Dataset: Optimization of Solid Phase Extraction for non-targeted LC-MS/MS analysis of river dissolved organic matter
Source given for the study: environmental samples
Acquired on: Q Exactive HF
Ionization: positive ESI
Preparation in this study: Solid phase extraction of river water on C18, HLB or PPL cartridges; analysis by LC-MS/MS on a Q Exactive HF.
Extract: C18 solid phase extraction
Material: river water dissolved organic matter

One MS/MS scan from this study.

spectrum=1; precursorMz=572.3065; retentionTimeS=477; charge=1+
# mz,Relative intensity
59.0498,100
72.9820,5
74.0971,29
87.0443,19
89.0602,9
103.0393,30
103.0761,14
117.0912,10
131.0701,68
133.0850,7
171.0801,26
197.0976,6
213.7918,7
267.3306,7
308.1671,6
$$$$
Fragments with one fitting formula: 131.0701 C6H11O3+, 117.0912 C6H13O2+, 103.0393 C4H7O3+, 89.0602 C4H9O2+, 87.0443 C4H7O2+.
